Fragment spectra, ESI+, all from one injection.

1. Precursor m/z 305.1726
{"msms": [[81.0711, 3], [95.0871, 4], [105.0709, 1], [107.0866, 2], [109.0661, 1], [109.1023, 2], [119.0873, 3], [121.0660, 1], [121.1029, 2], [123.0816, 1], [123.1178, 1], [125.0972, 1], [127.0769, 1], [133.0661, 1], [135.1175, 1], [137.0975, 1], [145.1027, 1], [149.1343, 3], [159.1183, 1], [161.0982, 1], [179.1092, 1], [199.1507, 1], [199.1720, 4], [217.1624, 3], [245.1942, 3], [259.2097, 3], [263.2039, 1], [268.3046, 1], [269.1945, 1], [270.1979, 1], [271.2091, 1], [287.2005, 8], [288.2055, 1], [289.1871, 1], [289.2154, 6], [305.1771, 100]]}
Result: By mass alone: 135.1175 C10H15+, 125.0972 C8H13O+, 123.0816 C8H11O+, 121.0660 C8H9O+, 109.1023 C8H13+, 107.0866 C8H11+, 105.0709 C8H9+. RT = 5.1 min

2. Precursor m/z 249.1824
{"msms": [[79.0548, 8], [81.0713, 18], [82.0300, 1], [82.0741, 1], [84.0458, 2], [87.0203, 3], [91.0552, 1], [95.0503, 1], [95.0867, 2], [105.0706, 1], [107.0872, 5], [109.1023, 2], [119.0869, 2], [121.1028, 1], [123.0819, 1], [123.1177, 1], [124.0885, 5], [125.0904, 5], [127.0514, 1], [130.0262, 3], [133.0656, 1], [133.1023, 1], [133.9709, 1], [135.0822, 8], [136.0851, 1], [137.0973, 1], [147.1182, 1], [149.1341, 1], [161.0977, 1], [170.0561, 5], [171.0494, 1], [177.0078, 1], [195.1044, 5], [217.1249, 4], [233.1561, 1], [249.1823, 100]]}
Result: Ion formula C14H26NaO2+; adduct and structure open. This ion alone may not settle the call. RT = 4.9 min

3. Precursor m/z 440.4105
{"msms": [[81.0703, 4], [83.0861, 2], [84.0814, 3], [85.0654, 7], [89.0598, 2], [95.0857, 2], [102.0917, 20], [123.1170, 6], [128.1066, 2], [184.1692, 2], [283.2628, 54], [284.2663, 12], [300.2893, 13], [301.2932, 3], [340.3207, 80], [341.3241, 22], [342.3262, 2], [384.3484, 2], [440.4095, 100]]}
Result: Ion C27H54NO3+, likely [M+H]+ of C27H53NO3; structure open. RT = 5.6 min

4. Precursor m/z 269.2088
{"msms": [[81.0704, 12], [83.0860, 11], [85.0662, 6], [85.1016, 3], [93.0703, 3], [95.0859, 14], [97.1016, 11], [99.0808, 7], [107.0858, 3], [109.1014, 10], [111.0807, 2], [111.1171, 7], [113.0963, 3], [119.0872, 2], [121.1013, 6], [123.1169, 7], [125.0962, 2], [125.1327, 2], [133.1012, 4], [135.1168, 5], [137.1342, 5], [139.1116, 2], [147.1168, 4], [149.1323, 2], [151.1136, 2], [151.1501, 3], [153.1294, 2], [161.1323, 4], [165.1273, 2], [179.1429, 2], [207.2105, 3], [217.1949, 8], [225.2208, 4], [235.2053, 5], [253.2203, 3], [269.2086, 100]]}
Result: Precursor loses CO2 to 225.2208. By mass alone: 85.1016 C6H13+. RT = 5.3 min

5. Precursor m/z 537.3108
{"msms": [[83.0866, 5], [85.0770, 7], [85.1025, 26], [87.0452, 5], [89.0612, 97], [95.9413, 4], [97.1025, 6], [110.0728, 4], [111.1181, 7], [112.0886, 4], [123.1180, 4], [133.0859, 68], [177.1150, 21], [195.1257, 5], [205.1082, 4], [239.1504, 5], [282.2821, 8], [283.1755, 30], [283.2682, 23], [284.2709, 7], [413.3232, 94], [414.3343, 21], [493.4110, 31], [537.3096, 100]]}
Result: Tentative composition C31H47NaO4P+. This ion alone may not settle the call. RT = 6.0 min

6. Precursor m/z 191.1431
{"msms": [[79.0552, 2, "C6H7+"], [81.0710, 2, "C6H9+"], [83.0867, 2, "C6H11+"], [93.0710, 2, "C7H9+ (C6H10O lost)"], [95.0870, 7], [105.0702, 12, "C8H9+ (C5H10O lost)"], [105.9645, 14], [107.0870, 9], [107.9613, 7], [109.1026, 8, "C8H13+ (C5H6O lost)"], [116.9678, 9], [119.0505, 3, "C8H7O+ (C5H12 lost)"], [119.0873, 2], [121.1014, 12, "C9H13+ (C4H6O lost)"], [128.0204, 3], [131.0872, 2], [133.0648, 31, "C9H9O+ (C4H10 lost)"], [133.1027, 4, "C10H13+ (C3H6O lost)"], [135.0815, 3, "C9H11O+ (C4H8 lost)"], [135.1169, 14, "C10H15+ (C3H4O lost)"], [139.9822, 12], [140.9832, 2], [147.0396, 3], [147.1187, 2], [149.1341, 3], [151.9514, 2], [161.0485, 2], [161.0616, 10], [163.0405, 5], [163.1116, 45, "C11H15O+ (C2H4 lost)"], [164.1168, 8], [167.9648, 4], [167.9794, 17], [169.9619, 2], [175.1501, 2], [191.1429, 100, "precursor"]]}
Result: Tentative composition C13H19O+. Confidence 0.79. RT = 4.8 min

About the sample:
Listed for the study as a whole: Homo sapiens, environmental samples
Mass spectrometer: Orbitrap (Q-Exactive)
Preparation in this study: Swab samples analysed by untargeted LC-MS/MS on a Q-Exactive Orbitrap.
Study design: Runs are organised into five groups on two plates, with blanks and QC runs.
Material: swab
MassIVE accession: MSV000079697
